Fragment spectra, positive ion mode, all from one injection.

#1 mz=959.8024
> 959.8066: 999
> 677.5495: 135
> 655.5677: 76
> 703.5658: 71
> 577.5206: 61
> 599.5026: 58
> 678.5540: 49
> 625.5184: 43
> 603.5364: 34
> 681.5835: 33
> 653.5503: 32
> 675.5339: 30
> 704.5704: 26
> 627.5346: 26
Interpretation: Ion formula probably C61H108NaO6+. It comes off at 1714 s.
Peak formulas, by exact mass: 959.8066 C61H108NaO6+ (precursor); 703.5658 C45H76NaO4+; 681.5835 C45H77O4+; 675.5339 C43H72NaO4+; 655.5677 C43H75O4+; 603.5364 C39H71O4+; 577.5206 C37H69O4+

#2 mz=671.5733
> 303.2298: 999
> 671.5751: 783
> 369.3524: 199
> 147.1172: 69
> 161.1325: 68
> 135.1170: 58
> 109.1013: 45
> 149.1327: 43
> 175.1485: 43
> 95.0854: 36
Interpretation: A weak lead: CE 18:2, C45H76O2, [M+Na]+. (p = 0.58). It comes off at 1721 s.
Peak formulas, by exact mass: 671.5751 C45H76NaO2+ (precursor); 369.3524 C27H45+; 303.2298 C18H32NaO2+; 175.1485 C13H19+; 161.1325 C12H17+; 149.1327 C11H17+; 147.1172 C11H15+; 135.1170 C10H15+; 109.1013 C8H13+

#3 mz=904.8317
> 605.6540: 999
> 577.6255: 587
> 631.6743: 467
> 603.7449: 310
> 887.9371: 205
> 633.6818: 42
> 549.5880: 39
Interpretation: Composition C57H110NO6+; not identified further. This scan alone may not settle the call. It comes off at 1723 s.

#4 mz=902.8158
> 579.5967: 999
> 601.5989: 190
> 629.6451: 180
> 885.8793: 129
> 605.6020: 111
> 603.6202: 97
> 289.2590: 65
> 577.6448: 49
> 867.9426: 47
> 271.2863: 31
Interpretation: Ion formula probably C57H108NO6+. (p = 0.85). It comes off at 1719 s.

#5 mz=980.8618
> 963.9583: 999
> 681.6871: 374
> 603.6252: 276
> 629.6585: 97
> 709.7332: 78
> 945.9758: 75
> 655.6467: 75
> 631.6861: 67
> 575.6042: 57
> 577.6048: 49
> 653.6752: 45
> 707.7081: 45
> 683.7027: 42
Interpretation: Composition C63H114NO6+; not identified further. This scan alone may not settle the call. Some main peaks are unassigned, so the spectrum may be mixed. It comes off at 1710 s.

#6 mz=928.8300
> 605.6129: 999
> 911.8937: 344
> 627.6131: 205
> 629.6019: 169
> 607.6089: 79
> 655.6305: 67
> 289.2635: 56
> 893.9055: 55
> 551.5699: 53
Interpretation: Ion formula probably C59H110NO6+. This scan alone may not settle the call. (p = 0.82). It comes off at 1723 s.

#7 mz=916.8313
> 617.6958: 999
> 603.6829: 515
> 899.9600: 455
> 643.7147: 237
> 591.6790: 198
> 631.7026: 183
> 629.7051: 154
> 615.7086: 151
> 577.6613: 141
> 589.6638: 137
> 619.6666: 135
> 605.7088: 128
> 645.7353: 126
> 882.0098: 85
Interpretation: Ion formula probably C58H110NO6+. It comes off at 1718 s.
Peak formulas, by exact mass: 643.7147 C46H91+; 617.6958 C44H89+; 603.6829 C43H87+; 591.6790 C42H87+; 589.6638 C42H85+

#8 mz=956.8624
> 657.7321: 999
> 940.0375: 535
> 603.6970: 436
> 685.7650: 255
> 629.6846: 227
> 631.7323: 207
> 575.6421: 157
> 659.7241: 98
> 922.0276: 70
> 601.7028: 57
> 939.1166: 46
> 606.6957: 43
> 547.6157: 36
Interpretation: Ion formula probably C61H114NO6+. This scan alone may not settle the call. It comes off at 1728 s.

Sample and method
Sample origin: Homo sapiens
MS platform: LTQ Orbitrap Velos
Run details: time: 48 h; material: hepatocarcinoma cell line cells; method: lipidomics LC-MS/MS positive mode, LTQ Orbitrap Velos; treatment: mock infection (no virus); extract: chloroform/methanol lipid phase (MPLEx)
Title: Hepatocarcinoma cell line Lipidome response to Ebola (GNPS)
Keywords: omics, lipidomics, Ebola
MassIVE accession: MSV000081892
